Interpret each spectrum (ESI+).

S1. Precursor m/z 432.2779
133.0855 999 C6H13O3+ from *CCOCCOCCO
89.0593 849 C4H9O2+ from *CCOCCO
177.1116 247 C8H17O4+ from *CCOCCOCCOCCO
87.0436 117 C4H7O2+
107.0700 81 C4H11O3+ from *OCCOCCO
414.1621 65
131.0699 56 C6H11O3+
351.1079 46
415.2521 42 C18H39O10+ (loss of NH3)
379.1394 41
369.1170 40
159.0815 36
323.1139 32
333.1295 31
379.0979 31
115.0560 30
333.1013 29
175.0962 29
151.0958 28
351.1420 27
221.1379 25
386.1651 25
ID: [M+NH4]+ of C18H38O10, probably Nonaethylene glycol, OCCOCCOCCOCCOCCOCCOCCOCCOCCO. (p = 0.85). Retention 266 s.
Ranked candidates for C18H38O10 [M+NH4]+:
  Nonaethylene glycol, OCCOCCOCCOCCOCCOCCOCCOCCOCCO: 0.85
  not listed: 0.15

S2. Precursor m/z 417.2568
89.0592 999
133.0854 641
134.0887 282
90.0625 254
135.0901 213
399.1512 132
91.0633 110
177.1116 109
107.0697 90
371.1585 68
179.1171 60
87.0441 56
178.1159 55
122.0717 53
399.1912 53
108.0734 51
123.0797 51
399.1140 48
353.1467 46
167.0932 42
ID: By mass alone: 133.0854 C6H13O3+, 123.0797 C8H11O+, 107.0697 C4H11O3+, 89.0592 C4H9O2+, 87.0441 C4H7O2+. Ranked ion formulas (unconfirmed): C20H37N2O7+ 0.13. Retention 287 s.

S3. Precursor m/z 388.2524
133.0856 999 C6H13O3+ from *CCOCCOCCO
89.0593 797 C4H9O2+ from *CCOCCO
177.1117 263 C8H17O4+ from *CCOCCOCCOCCO
371.2263 115 C16H35O9+ (loss of NH3)
107.0698 83 C4H11O3+ from *OCCOCCO
327.2005 44 C14H31O8+ from *OCCOCCOCCOCCOCCOCCOCCO
239.1482 38
388.2485 37 precursor
283.1753 32
87.0436 32
151.0961 25
221.1376 23
ID: [M+NH4]+ of C16H34O9, probably Octaethylene glycol, OCCOCCOCCOCCOCCOCCOCCOCCO. (p = 0.89). Retention 282 s.
Ranked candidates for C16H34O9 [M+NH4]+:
  Octaethylene glycol, OCCOCCOCCOCCOCCOCCOCCOCCO: 0.89
  not listed: 0.11

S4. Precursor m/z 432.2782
133.0856 999 C6H13O3+ from *CCOCCOCCO
89.0593 856 C4H9O2+ from *CCOCCO
177.1117 265 C8H17O4+ from *CCOCCOCCOCCO
107.0699 78 C4H11O3+ from *OCCOCCO
87.0437 43 C4H7O2+
415.2539 39
131.0702 34
151.0962 27
221.1370 26
ID: [M+NH4]+ of C18H38O10, probably Nonaethylene glycol, OCCOCCOCCOCCOCCOCCOCCOCCOCCO. Class: Organooxygen compounds. (p = 0.88). Retention 292 s.
Ranked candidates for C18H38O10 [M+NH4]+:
  Nonaethylene glycol, OCCOCCOCCOCCOCCOCCOCCOCCOCCO: 0.88
  not listed: 0.12

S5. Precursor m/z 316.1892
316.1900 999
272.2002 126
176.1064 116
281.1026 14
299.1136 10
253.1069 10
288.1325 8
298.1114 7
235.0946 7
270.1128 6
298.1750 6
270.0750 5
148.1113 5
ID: Losses from the precursor: CO2 to 272.2002. Ranked ion formulas (unconfirmed): C19H26NO3+ 0.91. If right, neutral C19H25NO3, [M+H]+. Under C19H26NO3+: peaks explained: 272.2002 C18H26NO+, 176.1064 C11H14NO+, 148.1113 C10H14N+. Retention 259 s.

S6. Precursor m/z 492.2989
87.0436 999 C4H7O2+
89.0592 265 C4H9O2+
133.0855 254 C6H13O3+
113.0593 229 C6H9O2+
131.0699 224 C6H11O3+
177.1116 63 C8H17O4+
175.0957 56 C8H15O4+
157.0854 53 C8H13O3+
117.0902 41 C6H13O2+
95.0486 36
73.0281 31
201.1116 30
219.1217 30
73.0643 27
107.0697 25
ID: [M+NH4]+ of C20H42O12; a weak lead is OCCOCCOCCOCCOCCOOCCOCCOCCOCCOCCO or something close to it. (p = 0.52). Retention 304 s.
Ranked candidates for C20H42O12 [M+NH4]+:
  OCCOCCOCCOCCOCCOOCCOCCOCCOCCOCCO: 0.20
  not listed: 0.80

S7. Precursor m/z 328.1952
117.0542 999 C5H9O3+
89.0593 219 C4H9O2+ from *CCOCCO
133.0855 212 C6H13O3+ from *CCOCCOCCO
161.0804 92 C7H13O4+
177.1117 66 C8H17O4+ from *CCOCCOCCOCCO
328.1906 61
311.1711 55
310.1295 54
103.0386 40 C4H7O3+
103.0751 31
107.0699 22
311.1169 21
265.1054 21
292.1155 20
ID: [M+NH4]+ of C13H26O8, probably COC(=O)COCCOCCOCCOCCOCCO. (p = 0.72). Retention 283 s.
Ranked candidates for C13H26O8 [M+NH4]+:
  COC(=O)COCCOCCOCCOCCOCCO: 0.72
  not listed: 0.28

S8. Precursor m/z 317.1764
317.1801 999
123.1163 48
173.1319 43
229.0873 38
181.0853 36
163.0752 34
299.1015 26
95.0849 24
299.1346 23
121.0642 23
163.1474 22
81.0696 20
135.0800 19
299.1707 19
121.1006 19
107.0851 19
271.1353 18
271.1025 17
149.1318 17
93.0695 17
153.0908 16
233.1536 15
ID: Losses from the precursor: C2H6O to 271.1353. By mass alone: 173.1319 C13H17+, 163.1474 C12H19+, 153.0908 C9H13O2+, 149.1318 C11H17+, 123.1163 C9H15+, 121.1006 C9H13+, 107.0851 C8H11+, 95.0849 C7H11+, 93.0695 C7H9+, 81.0696 C6H9+. Retention 265 s.

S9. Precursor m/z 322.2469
322.2480 999 precursor
209.1644 354 C12H21N2O+
114.0910 55 C6H12NO+
226.1910 51 C12H24N3O+ (loss of C6H8O)
210.1675 33
113.1070 19 C6H13N2+
96.0804 11
208.1804 10
ID: Tentative composition C18H32N3O2+. (p = 0.83). Retention 262 s.

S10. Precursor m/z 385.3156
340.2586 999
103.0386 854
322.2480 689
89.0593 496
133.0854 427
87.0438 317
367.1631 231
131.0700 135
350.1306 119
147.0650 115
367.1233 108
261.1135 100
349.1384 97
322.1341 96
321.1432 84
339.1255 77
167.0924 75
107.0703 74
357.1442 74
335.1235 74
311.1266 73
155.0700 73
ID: Losses from the precursor: C2H7N to 340.2586. By mass alone: 167.0924 C7H11N4O+, 155.0700 C8H11O3+, 147.0650 C6H11O4+, 133.0854 C6H13O3+, 131.0700 C6H11O3+, 107.0703 C4H11O3+, 103.0386 C4H7O3+, 89.0593 C4H9O2+, 87.0438 C4H7O2+. Retention 263 s.

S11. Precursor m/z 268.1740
87.0436 999 C4H7O2+
131.0699 415 C6H11O3+
250.1067 402
219.1221 362 C10H19O5+ (loss of CH7NO)
222.1115 229
250.1414 125
237.1329 120 C10H21O6+ (loss of CH5N)
208.0966 99
236.1460 96
222.1476 90
236.0916 70
250.1792 69
250.0738 67
222.0779 47
123.0799 47 C8H11O+
194.0804 44
204.1018 43
194.1180 42
208.1342 41
162.0913 39
232.1343 39
232.0975 38
ID: Likely formula C11H22O6 ([M+NH4]+, ion C11H26NO6+). A better scan would help confirm this. (p = 0.91). Retention 255 s.

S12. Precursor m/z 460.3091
133.0856 999 C6H13O3+
89.0593 748 C4H9O2+
177.1118 294 C8H17O4+
415.2527 87 C18H39O10+ (loss of C2H7N)
107.0699 76 C4H11O3+
87.0436 50 C4H7O2+
131.0701 39
221.1376 33
151.0965 26
327.2001 26
379.1366 26
371.2261 26
283.1737 25
239.1471 23
122.0706 22
ID: Tentatively PEG-10EO, CCOCCOCCOCCOCCOCCOCCOCCOCCOCCO (C20H42O10, [M+NH4]+). (p = 0.54). Retention 278 s.
Ranked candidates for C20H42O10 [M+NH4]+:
  PEG-10EO, CCOCCOCCOCCOCCOCCOCCOCCOCCOCCO: 0.54
  not listed: 0.46

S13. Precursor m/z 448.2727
87.0436 999 C4H7O2+
131.0699 249 C6H11O3+
89.0592 213 C4H9O2+
133.0855 204 C6H13O3+
113.0593 186 C6H9O2+
175.0961 59 C8H15O4+
177.1116 57 C8H17O4+
157.0854 53 C8H13O3+
95.0487 36
219.1218 34
73.0280 34
117.0906 29
201.1118 27
73.0644 23
107.0696 22
ID: Tentative composition C18H42NO11+. (p = 0.66). Retention 278 s.

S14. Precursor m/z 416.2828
133.0856 999 C6H13O3+
89.0593 743 C4H9O2+
177.1117 306 C8H17O4+
371.2263 222 C16H35O9+ (loss of C2H7N)
107.0698 72 C4H11O3+
327.2008 58 C14H31O8+ (loss of C4H11NO)
283.1735 44 C12H27O7+
221.1387 38
87.0436 35
103.0385 35
131.0703 29
239.1494 27
195.1228 24
ID: Likely formula C18H38O9 ([M+NH4]+, ion C18H42NO9+). (p = 0.84). Retention 262 s.
Ranked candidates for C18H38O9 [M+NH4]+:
  3,6,9,12,15,18,21,24-octaoxahexacosan-1-ol, CCOCCOCCOCCOCCOCCOCCOCCOCCO: 0.41
  not listed: 0.59

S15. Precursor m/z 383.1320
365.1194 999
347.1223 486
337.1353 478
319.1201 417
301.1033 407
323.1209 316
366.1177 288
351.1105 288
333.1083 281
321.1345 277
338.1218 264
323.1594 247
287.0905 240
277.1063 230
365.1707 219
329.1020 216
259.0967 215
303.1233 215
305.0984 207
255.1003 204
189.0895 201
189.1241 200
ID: Tentative composition C18H23O9+. Another ion of the same compound would help confirm this. Retention 293 s.

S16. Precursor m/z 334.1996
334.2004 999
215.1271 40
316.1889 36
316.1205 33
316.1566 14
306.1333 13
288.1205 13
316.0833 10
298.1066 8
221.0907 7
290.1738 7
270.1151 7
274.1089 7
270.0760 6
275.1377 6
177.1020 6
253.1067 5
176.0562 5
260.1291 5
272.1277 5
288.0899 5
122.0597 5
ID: Tentatively Drotebanol, COc1ccc2c(c1OC)C13CCN(C)C(C2)C1(O)CCC(O)C3 (C19H27NO4, [M+H]+). Retention 256 s.

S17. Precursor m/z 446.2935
133.0856 999 C6H13O3+
89.0593 845 C4H9O2+
103.0386 399 C4H7O3+
177.1117 288 C8H17O4+
87.0436 125 C4H7O2+
131.0699 92 C6H11O3+
107.0698 87 C4H11O3+
147.0648 64 C6H11O4+
415.2518 59 C18H39O10+ (loss of CH5N)
175.0962 57 C8H15O4+
221.1378 28
371.2256 26
365.1232 25
239.1482 24
163.0957 23
151.0958 23
283.1742 22
207.1213 21
191.0913 21
ID: Likely formula C19H40O10 ([M+NH4]+, ion C19H44NO10+). Class: Organooxygen compounds. (p = 0.85). Retention 300 s.
Ranked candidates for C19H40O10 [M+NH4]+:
  nonaethylene glycol monomethyl ether, COCCOCCOCCOCCOCCOCCOCCOCCOCCO: 0.46
  not listed: 0.54

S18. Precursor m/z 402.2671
133.0856 999 C6H13O3+
89.0593 803 C4H9O2+
103.0386 416 C4H7O3+
177.1118 264 C8H17O4+
87.0437 117 C4H7O2+
131.0700 92 C6H11O3+
147.0650 87 C6H11O4+
107.0699 82 C4H11O3+
371.2272 82 C16H35O9+ (loss of CH5N)
175.0962 53 C8H15O4+
384.1936 53
321.1336 42
402.2658 41 precursor
349.1290 39
327.2008 33
151.0961 32
191.0916 30
321.0972 30
163.0963 29
367.1382 28
339.1075 28
239.1483 27
ID: Tentatively COCCOCCOCCOCCOCCOCCOCCOCCO (C17H36O9, [M+NH4]+). (p = 0.56). Retention 270 s.
Ranked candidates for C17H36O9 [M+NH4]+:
  COCCOCCOCCOCCOCCOCCOCCOCCO: 0.56
  not listed: 0.44

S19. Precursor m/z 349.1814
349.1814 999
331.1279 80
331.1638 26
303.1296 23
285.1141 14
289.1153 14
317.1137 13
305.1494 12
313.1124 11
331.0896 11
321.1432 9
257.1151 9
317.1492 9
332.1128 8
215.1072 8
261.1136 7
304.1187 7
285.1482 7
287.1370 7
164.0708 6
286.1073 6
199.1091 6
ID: Composition C14H30NaO8+; not identified further. Another ion of the same compound would help confirm this. Retention 253 s.

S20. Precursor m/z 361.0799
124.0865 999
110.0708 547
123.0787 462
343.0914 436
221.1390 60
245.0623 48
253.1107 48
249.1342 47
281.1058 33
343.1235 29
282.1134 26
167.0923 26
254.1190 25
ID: By mass alone: 124.0865 C6H10N3+, 110.0708 C5H8N3+. Retention 253 s.

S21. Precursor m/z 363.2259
363.2270 999 precursor
319.2010 101 C18H27N2O3+ (loss of C2H4O)
124.0867 64
110.0709 36
123.0788 32
105.0695 32 C8H9+
229.1582 30 C16H21O+
246.1847 30 C16H24NO+
118.0495 23 C4H8NO3+
245.1528 23 C16H21O2+
119.0852 19 C9H11+
345.1404 15
345.2136 14
345.1113 12
217.1583 12 C15H21O+
201.1632 11 C15H21+
211.1474 11 C16H19+
109.1007 11 C8H13+
95.0851 11 C7H11+
145.1004 9 C11H13+
169.1002 6 C13H13+
331.1277 6
ID: Tentative composition C20H31N2O4+. A better scan would help confirm this. (p = 0.77). Retention 259 s.

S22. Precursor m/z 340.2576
322.2479 999 C18H32N3O2+ (loss of H2O)
340.2584 785 precursor
227.1748 137 C12H23N2O2+
209.1642 122 C12H21N2O+
87.0436 113 C4H7O2+
322.1281 55
175.0961 50
308.2065 30
208.1186 24
114.0907 20
ID: [M+H]+ of C18H33N3O3, probably O=C1CCCCCNC(=O)CCCCCNC(=O)CCCCCN1. (p = 0.73). Retention 285 s.
Ranked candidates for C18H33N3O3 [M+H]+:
  O=C1CCCCCNC(=O)CCCCCNC(=O)CCCCCN1: 0.73
  not listed: 0.27

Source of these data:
Source given for the study: environmental samples
Mass spectrometer: LTQ Orbitrap Elite
Study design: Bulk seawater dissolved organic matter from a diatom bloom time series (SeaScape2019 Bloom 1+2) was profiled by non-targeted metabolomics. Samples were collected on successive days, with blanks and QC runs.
Extract: solid phase extraction, PPL 200 mg
Material: bulk seawater dissolved organic matter
Project: IIN - SeaScape2019 Bloom1+2 Bulk Water Community Metabolome (DOM)
